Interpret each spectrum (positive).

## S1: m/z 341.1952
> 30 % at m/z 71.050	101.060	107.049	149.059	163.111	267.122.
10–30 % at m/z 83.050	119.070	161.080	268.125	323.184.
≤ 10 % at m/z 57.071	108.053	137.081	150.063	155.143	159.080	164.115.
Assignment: Low-mass fragments fit 119.070 C5H11O3+, 107.049 C7H7O+, 101.060 C5H9O2+, 83.050 C5H7O+, 71.050 C4H7O+. No formula scored well. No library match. Eluted at 889 s.

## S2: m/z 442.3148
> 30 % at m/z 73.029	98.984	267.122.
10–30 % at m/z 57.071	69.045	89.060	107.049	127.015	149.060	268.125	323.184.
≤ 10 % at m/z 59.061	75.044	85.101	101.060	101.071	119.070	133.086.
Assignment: Low-mass fragments fit 133.086 C6H13O3+, 119.070 C5H11O3+, 107.049 C7H7O+, 101.071 C4H9N2O+, 101.060 C5H9O2+, 89.060 C4H9O2+, 85.101 C6H13+, 75.044 C3H7O2+, 73.029 C3H5O2+, 69.045 C3H5N2+, 57.071 C4H9+. No formula scored well. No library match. Eluted at 892 s.

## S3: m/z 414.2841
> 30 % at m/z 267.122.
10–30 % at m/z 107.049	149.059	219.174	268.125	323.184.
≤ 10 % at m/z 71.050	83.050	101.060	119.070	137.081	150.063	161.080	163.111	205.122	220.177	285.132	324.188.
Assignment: Low-mass fragments fit 119.070 C5H11O3+, 107.049 C7H7O+, 101.060 C5H9O2+. No formula scored well. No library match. Eluted at 889 s.

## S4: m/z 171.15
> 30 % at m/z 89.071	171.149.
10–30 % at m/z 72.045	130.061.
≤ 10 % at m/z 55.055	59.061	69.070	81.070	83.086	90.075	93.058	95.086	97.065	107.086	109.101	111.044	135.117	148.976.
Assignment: Low-mass fragments fit 89.071 C3H9N2O+, 83.086 C6H11+, 72.045 C3H6NO+, 69.070 C5H9+. No formula scored well. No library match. Eluted at 892 s.

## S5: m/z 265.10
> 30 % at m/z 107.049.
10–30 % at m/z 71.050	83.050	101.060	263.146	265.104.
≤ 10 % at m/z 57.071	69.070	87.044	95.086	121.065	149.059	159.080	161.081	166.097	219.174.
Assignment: Low-mass fragments fit 107.049 C7H7O+, 101.060 C5H9O2+, 83.050 C5H7O+, 71.050 C4H7O+. No formula scored well. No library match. Eluted at 895 s.

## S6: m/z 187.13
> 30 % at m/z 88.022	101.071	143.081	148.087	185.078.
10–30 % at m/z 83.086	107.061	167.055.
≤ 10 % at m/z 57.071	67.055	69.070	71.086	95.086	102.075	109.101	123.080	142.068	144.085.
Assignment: No formula scored well. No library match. Eluted at 886 s.

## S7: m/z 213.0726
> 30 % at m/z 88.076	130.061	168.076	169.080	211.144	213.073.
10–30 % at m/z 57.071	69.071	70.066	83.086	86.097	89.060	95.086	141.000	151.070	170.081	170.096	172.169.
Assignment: Low-mass fragments fit 89.060 C4H9O2+, 83.086 C6H11+, 69.071 C5H9+. No formula scored well. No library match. Eluted at 894 s.

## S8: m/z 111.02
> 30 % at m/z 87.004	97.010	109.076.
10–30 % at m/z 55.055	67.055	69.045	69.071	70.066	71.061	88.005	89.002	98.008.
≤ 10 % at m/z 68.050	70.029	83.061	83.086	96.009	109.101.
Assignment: No formula scored well. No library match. Eluted at 888 s.

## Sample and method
Organism or sample type: Nostoc punctiforme
Instrument: Q Exactive
Preparation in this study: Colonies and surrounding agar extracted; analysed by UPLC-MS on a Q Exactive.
Genotype: pks2 knockout
Extract: colony and surrounding agar
Strain: ATCC 29133 (PCC 73102)
Medium: BG11 agar (with nitrogen)
Title: Nostoc punctiforme ATCC 29133
Repository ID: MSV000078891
